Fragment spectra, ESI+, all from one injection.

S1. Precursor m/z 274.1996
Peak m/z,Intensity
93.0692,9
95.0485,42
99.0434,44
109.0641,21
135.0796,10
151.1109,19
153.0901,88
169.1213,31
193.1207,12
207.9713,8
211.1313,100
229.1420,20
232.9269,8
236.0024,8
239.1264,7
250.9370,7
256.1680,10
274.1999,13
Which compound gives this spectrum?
Ion formula probably C14H28NO4+. This scan alone may not settle the call. Confidence 0.80. Retention 3.4 min.
Annotated peaks: 274.1999 C14H28NO4+ precursor; 229.1420 C12H21O4+ loss of C2H7N; 211.1313 C12H19O3+ loss of C2H9NO; 193.1207 C12H17O2+ loss of C2H11NO2; 169.1213 C10H17O2+; 135.0796 C9H11O+; 109.0641 C7H9O+; 99.0434 C5H7O2+; 95.0485 C6H7O+; 93.0692 C7H9+

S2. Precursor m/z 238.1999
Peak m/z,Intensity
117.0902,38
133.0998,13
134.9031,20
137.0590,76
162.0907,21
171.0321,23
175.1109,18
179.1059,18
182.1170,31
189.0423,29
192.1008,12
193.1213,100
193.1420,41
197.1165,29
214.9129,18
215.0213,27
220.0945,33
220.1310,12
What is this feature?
Ion formula probably C11H28NO4+. This spectrum alone may not be enough to confirm it. Retention 3.4 min.

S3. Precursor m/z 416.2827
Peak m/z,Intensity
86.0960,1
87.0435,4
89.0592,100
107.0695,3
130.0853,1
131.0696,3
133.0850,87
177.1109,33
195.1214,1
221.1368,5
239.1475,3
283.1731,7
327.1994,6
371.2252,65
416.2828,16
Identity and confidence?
C18H42NO9+; most likely C18H38O9 as [M+NH4]+. No structure assigned. Likely class: Organooxygen compounds. Confidence 0.84. Retention 3.4 min.
Possible structures for C18H38O9 [M+NH4]+ (probability): 41% 3,6,9,12,15,18,21,24-octaoxahexacosan-1-ol, CCOCCOCCOCCOCCOCCOCCOCCOCCO; 59% not listed
Annotated peaks: 416.2828 C18H42NO9+ precursor; 371.2252 C16H35O9+ loss of C2H7N; 327.1994 C14H31O8+ loss of C4H11NO; 283.1731 C12H27O7+; 221.1368 C10H21O5+; 177.1109 C8H17O4+; 133.0850 C6H13O3+; 89.0592 C4H9O2+; 87.0435 C4H7O2+

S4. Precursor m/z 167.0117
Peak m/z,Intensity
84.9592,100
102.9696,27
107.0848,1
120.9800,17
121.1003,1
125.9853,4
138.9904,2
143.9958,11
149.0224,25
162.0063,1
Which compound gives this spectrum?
Reads as inorganic or metal-containing ion. Confidence 0.80. Retention 3.4 min.

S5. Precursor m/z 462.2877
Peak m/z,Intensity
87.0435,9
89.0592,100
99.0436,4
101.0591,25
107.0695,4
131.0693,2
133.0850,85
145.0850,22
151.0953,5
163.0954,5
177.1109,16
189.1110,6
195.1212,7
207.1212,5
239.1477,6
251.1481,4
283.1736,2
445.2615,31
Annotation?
Tentatively OCCOCCOCCOCCOCCOCCOCCOCCOCCOCO or a related isomer (C19H40O11, [M+NH4]+). Confidence 0.51. Retention 3.4 min.
Possible structures for C19H40O11 [M+NH4]+ (probability): 8% OCCOCCOCCOCCOCCOCCOCCOCCOCC(O)CO (in silico); 3% OCCOCCOCCOCCOCCOCCOCCOCCOCCOCO; 89% not listed
Annotated peaks: 445.2615 C19H41O11+ loss of NH3; 251.1481 C11H23O6+; 239.1477 C10H23O6+; 207.1212 C9H19O5+; 195.1212 C8H19O5+; 189.1110 C9H17O4+; 177.1109 C8H17O4+; 163.0954 C7H15O4+; 151.0953 C6H15O4+; 145.0850 C7H13O3+; 133.0850 C6H13O3+; 101.0591 C5H9O2+; 89.0592 C4H9O2+; 87.0435 C4H7O2+

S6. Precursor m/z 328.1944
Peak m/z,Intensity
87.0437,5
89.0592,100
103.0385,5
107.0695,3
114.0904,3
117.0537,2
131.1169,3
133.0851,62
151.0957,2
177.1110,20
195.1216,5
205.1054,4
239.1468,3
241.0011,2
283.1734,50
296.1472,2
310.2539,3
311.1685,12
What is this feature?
Tentatively O=COCCOCCOCCOCCOCCOCCO (C13H26O8, [M+NH4]+). Confidence 0.63. Retention 3.4 min.
Possible structures for C13H26O8 [M+NH4]+ (probability): 63% O=COCCOCCOCCOCCOCCOCCO; 37% not listed
Annotated peaks: 311.1685 C13H27O8+ loss of NH3; 283.1734 C12H27O7+ loss of CH3NO; 195.1216 C8H19O5+; 177.1110 C8H17O4+; 133.0851 C6H13O3+; 103.0385 C4H7O3+; 89.0592 C4H9O2+; 87.0437 C4H7O2+

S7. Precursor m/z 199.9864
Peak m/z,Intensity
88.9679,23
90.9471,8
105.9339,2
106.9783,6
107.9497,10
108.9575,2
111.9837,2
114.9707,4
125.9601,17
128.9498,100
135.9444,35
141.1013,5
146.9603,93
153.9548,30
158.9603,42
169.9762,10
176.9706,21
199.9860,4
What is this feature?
Reads as inorganic or metal-containing ion. Confidence 0.80. Retention 3.4 min.

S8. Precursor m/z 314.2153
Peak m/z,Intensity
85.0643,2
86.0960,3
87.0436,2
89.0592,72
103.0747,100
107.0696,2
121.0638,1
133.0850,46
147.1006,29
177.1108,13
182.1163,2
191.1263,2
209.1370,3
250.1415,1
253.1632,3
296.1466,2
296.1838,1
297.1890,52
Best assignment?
[M+NH4]+ of C13H28O7, probably hexaethylene glycol monomethyl ether, COCCOCCOCCOCCOCCOCCO. Likely class: Organooxygen compounds. Confidence 0.80. Retention 3.5 min.
Possible structures for C13H28O7 [M+NH4]+ (probability): 80% hexaethylene glycol monomethyl ether, COCCOCCOCCOCCOCCOCCO; 20% not listed
Annotated peaks: 297.1890 C13H29O7+ loss of NH3; 147.1006 C7H15O3+ from *CCOCCOCCOC; 133.0850 C6H13O3+; 103.0747 C5H11O2+ from *CCOCCOC; 89.0592 C4H9O2+

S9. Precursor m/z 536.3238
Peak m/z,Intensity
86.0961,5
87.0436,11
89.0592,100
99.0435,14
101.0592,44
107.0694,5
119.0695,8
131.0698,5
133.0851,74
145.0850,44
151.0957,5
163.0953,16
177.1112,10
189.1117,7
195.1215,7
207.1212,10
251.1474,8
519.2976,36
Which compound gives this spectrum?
C22H50NO13+; most likely C22H46O13 as [M+NH4]+. No structure assigned. Confidence 0.85. Retention 3.5 min.
Possible structures for C22H46O13 [M+NH4]+ (probability): 9% OCCOCCOCCOCCOCC(O)COCC(O)COCCOCCOCCOCCO (in silico); 5% OCCOCCOCCOCC(O)COCCOCCOCC(O)COCCOCCOCCO (in silico); 3% OCCOCC(COCCO)(COCCO)COCC(COCCO)(COCCO)COCCO; 83% not listed
Annotated peaks: 519.2976 C22H47O13+ loss of NH3; 251.1474 C11H23O6+; 207.1212 C9H19O5+; 195.1215 C8H19O5+; 189.1117 C9H17O4+; 177.1112 C8H17O4+; 163.0953 C7H15O4+; 151.0957 C6H15O4+; 145.0850 C7H13O3+; 133.0851 C6H13O3+; 131.0698 C6H11O3+; 119.0695 C5H11O3+; 107.0694 C4H11O3+; 101.0592 C5H9O2+; 99.0435 C5H7O2+; 89.0592 C4H9O2+; 87.0436 C4H7O2+

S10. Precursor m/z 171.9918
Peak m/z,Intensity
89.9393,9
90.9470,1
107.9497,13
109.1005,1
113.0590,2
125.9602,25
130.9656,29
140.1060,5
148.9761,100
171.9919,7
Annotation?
Reads as inorganic or metal-containing ion. Confidence 0.80. Retention 3.5 min.

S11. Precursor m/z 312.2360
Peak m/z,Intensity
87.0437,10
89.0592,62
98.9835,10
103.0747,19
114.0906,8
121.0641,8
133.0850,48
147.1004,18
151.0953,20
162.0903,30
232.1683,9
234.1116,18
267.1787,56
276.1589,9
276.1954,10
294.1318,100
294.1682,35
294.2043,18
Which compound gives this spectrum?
C14H34NO6+; most likely C14H30O6 as [M+NH4]+. No structure assigned. Confidence 0.75. Retention 3.5 min.
Annotated peaks: 267.1787 C12H27O6+ loss of C2H7N; 151.0953 C6H15O4+; 147.1004 C7H15O3+; 133.0850 C6H13O3+; 121.0641 C8H9O+; 103.0747 C5H11O2+; 89.0592 C4H9O2+; 87.0437 C4H7O2+

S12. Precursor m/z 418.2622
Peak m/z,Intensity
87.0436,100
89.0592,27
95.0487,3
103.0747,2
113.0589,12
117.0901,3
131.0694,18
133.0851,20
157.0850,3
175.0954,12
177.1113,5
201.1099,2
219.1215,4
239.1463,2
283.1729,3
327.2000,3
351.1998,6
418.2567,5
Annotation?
Tentatively COC(O)COCCOCCOCCOCCOCCOCCOCCO or a related isomer (C17H36O10, [M+NH4]+). Confidence 0.51. Retention 3.6 min.
Possible structures for C17H36O10 [M+NH4]+ (probability): 17% COC(O)COCCOCCOCCOCCOCCOCCOCCO; 83% not listed
Annotated peaks: 351.1998 C16H31O8+ loss of CH9NO2; 177.1113 C8H17O4+; 175.0954 C8H15O4+; 133.0851 C6H13O3+; 131.0694 C6H11O3+; 113.0589 C6H9O2+; 89.0592 C4H9O2+; 87.0436 C4H7O2+

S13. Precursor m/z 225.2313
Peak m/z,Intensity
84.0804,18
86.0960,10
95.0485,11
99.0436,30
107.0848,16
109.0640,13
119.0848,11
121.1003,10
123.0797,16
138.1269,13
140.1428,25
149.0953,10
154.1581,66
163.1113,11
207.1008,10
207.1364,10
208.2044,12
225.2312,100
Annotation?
C14H29N2+; most likely C14H28N2 as [M+H]+. No structure assigned. Confidence 0.80. Retention 3.6 min.
Annotated peaks: 225.2312 C14H29N2+ precursor; 208.2044 C14H26N+ loss of NH3; 154.1581 C10H20N+ loss of C4H9N; 140.1428 C9H18N+ loss of C5H11N; 138.1269 C9H16N+ loss of C5H13N; 121.1003 C9H13+; 119.0848 C9H11+; 107.0848 C8H11+; 86.0960 C5H12N+; 84.0804 C5H10N+

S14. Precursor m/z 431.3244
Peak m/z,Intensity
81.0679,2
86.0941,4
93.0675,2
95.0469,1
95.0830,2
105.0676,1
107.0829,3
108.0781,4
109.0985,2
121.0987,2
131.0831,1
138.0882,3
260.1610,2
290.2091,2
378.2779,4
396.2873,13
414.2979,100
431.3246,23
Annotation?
Precursor loses NH3 to 414.2979, H2O + NH3 to 396.2873. Ranked ion formulas (unconfirmed): C26H43N2O3+ (score 0.92, explains 38%). If C26H43N2O3+: main product ions: 414.2979 C26H40NO3+, 396.2873 C26H38NO2+. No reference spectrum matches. Retention 3.6 min.

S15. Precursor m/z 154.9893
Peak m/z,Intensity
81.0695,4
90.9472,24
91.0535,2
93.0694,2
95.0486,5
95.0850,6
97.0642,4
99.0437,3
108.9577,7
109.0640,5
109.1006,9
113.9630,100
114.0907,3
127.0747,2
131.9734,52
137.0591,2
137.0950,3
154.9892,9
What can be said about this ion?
Reads as iron adduct ion (FeC4H7N2O+). Confidence 0.92. Retention 3.6 min.

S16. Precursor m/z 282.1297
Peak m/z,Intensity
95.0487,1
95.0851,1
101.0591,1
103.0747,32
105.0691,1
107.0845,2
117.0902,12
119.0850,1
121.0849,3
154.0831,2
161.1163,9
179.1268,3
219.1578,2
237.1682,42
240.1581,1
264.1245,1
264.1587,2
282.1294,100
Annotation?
By mass alone: 161.1163 C8H17O3+, 121.0849 C5H13O3+, 117.0902 C6H13O2+, 103.0747 C5H11O2+. No formula scored well. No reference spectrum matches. Retention 3.6 min.

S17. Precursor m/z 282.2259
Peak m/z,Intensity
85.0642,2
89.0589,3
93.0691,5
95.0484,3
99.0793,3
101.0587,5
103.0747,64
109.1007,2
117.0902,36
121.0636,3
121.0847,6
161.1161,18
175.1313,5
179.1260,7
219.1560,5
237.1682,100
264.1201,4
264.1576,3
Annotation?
C13H32NO5+; most likely C13H28O5 as [M+NH4]+. No structure assigned. Confidence 0.75. Retention 3.7 min.
Annotated peaks: 237.1682 C11H25O5+ loss of C2H7N; 179.1260 C8H19O4+; 121.0847 C5H13O3+; 117.0902 C6H13O2+; 103.0747 C5H11O2+; 101.0587 C5H9O2+; 93.0691 C7H9+

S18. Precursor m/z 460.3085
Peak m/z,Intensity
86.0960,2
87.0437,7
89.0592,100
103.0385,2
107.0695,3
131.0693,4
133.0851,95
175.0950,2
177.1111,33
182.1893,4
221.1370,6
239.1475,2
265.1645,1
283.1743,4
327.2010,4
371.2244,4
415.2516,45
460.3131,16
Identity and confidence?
Tentatively PEG-10EO, CCOCCOCCOCCOCCOCCOCCOCCOCCOCCO (C20H42O10, [M+NH4]+). Likely class: Organooxygen compounds. Confidence 0.55. Retention 3.7 min.
Possible structures for C20H42O10 [M+NH4]+ (probability): 55% PEG-10EO, CCOCCOCCOCCOCCOCCOCCOCCOCCOCCO; 45% not listed
Annotated peaks: 460.3131 C20H46NO10+ precursor; 415.2516 C18H39O10+ loss of C2H7N; 221.1370 C10H21O5+; 182.1893 C12H24N+; 177.1111 C8H17O4+; 133.0851 C6H13O3+; 89.0592 C4H9O2+; 87.0437 C4H7O2+

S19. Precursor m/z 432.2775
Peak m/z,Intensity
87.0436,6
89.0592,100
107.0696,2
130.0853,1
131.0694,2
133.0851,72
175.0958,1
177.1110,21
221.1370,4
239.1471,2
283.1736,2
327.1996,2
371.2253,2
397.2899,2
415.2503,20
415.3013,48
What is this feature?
[M+NH4]+ of C18H38O10, probably Nonaethylene glycol, OCCOCCOCCOCCOCCOCCOCCOCCOCCO. Likely class: Organooxygen compounds. Confidence 0.87. Retention 3.7 min.
Possible structures for C18H38O10 [M+NH4]+ (probability): 87% Nonaethylene glycol, OCCOCCOCCOCCOCCOCCOCCOCCOCCO; 13% not listed
Annotated peaks: 415.2503 C18H39O10+ loss of NH3; 177.1110 C8H17O4+ from *CCOCCOCCOCCO; 133.0851 C6H13O3+ from *CCOCCOCCO; 89.0592 C4H9O2+ from *CCOCCO; 87.0436 C4H7O2+

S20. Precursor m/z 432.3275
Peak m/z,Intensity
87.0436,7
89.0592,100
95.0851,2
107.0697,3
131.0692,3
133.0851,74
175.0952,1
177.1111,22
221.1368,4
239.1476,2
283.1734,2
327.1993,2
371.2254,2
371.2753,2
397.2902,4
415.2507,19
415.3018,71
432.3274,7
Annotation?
Precursor loses NH3 to 415.3018. By mass alone: 133.0851 C6H13O3+, 89.0592 C4H9O2+, 87.0436 C4H7O2+. Possible markers: 133.0851 (polyethylene glycol unit), 89.0592 (polyethylene glycol unit). No formula scored well. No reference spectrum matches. Retention 3.7 min.

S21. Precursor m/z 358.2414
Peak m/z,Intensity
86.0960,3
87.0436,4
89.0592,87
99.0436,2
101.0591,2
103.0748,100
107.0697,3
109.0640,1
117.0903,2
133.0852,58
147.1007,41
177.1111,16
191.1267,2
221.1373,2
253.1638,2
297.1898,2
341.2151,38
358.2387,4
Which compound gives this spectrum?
[M+NH4]+ of C15H32O8, probably COCCOCCOCCOCCOCCOCCOCCO. Confidence 0.76. Retention 3.8 min.
Possible structures for C15H32O8 [M+NH4]+ (probability): 76% COCCOCCOCCOCCOCCOCCOCCO; 24% not listed
Annotated peaks: 358.2387 C15H36NO8+ precursor; 341.2151 C15H33O8+ loss of NH3; 177.1111 C8H17O4+; 147.1007 C7H15O3+ from *CCOCCOCCOC; 133.0852 C6H13O3+; 103.0748 C5H11O2+ from *CCOCCOC; 89.0592 C4H9O2+; 87.0436 C4H7O2+

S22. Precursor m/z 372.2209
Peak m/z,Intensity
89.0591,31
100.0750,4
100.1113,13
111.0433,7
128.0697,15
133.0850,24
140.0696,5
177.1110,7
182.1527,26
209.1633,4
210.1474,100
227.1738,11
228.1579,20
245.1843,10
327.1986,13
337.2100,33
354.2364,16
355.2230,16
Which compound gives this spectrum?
Ion formula probably C15H34NO9+. Confidence 0.59. Retention 3.8 min.
Annotated peaks: 327.1986 C14H31O8+ loss of CH3NO; 228.1579 C12H22NO3+; 210.1474 C12H20NO2+; 182.1527 C11H20NO+; 177.1110 C8H17O4+; 133.0850 C6H13O3+; 111.0433 C6H7O2+; 89.0591 C4H9O2+

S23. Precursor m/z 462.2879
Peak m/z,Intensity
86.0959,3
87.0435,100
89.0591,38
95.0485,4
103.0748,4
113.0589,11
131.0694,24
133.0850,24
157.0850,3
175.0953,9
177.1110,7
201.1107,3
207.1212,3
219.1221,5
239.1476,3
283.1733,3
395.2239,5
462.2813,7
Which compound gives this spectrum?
Tentatively OCCOCCOCCOCCOCCOCCOCCOCCOCCOCO or a related isomer (C19H40O11, [M+NH4]+). Confidence 0.51. Retention 3.8 min.
Annotated peaks: 395.2239 C18H35O9+ loss of CH9NO2; 219.1221 C10H19O5+; 177.1110 C8H17O4+; 175.0953 C8H15O4+; 133.0850 C6H13O3+; 131.0694 C6H11O3+; 113.0589 C6H9O2+; 95.0485 C6H7O+; 89.0591 C4H9O2+; 87.0435 C4H7O2+

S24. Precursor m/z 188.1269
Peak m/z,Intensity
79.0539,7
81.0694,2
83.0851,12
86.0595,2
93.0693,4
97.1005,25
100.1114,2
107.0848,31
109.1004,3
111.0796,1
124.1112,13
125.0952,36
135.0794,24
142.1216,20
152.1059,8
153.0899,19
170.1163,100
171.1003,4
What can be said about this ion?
Tentatively 9-amino-9-oxononanoic acid, NC(=O)CCCCCCCC(=O)O (C9H17NO3, [M+H]+). Likely class: Fatty Acyls. Confidence 0.53. Retention 3.8 min.
Possible structures for C9H17NO3 [M+H]+ (probability): 53% 9-amino-9-oxononanoic acid, NC(=O)CCCCCCCC(=O)O; 7% 8-amino-7-oxononanoic acid, CC(N)C(=O)CCCCCC(=O)O; 5% 8-amino-2-methyl-8-oxooctanoic acid, CC(CCCCCC(N)=O)C(=O)O; 35% not listed
Annotated peaks: 171.1003 C9H15O3+ loss of NH3; 170.1163 C9H16NO2+ loss of H2O; 153.0899 C9H13O2+ loss of H2O + NH3; 152.1059 C9H14NO+ loss of 2 H2O; 142.1216 C8H16NO+ loss of CH2O2; 135.0794 C9H11O+ loss of 2 H2O + NH3; 125.0952 C8H13O+ loss of CH5NO2; 124.1112 C8H14N+ loss of CH2O2 + H2O; 107.0848 C8H11+ loss of CH7NO3; 97.1005 C7H13+ loss of C2H5NO3; 93.0693 C7H9+ loss of C2H9NO3; 83.0851 C6H11+; 79.0539 C6H7+

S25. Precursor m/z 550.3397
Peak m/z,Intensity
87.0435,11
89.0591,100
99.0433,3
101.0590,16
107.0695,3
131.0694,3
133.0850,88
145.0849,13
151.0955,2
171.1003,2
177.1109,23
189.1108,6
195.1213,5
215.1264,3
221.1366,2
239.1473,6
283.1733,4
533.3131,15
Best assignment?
Tentatively OCCOCCOCCOCC(COCCOCCO)(COCCOCCO)COCCOCCO or a related isomer (C23H48O13, [M+NH4]+). Confidence 0.52. Retention 3.9 min.
Annotated peaks: 533.3131 C23H49O13+ loss of NH3; 239.1473 C10H23O6+; 195.1213 C8H19O5+; 189.1108 C9H17O4+; 177.1109 C8H17O4+; 145.0849 C7H13O3+; 133.0850 C6H13O3+; 101.0590 C5H9O2+; 89.0591 C4H9O2+; 87.0435 C4H7O2+

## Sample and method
Source given for the study: environmental samples
Mass spectrometer: Q Exactive
Preparation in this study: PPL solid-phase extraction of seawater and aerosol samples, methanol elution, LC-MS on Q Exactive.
Sample: extract: PPL solid-phase extraction, methanol elution; time: bloom 2B
Data set: IIN - MART2018 Sea Spray Aerosol
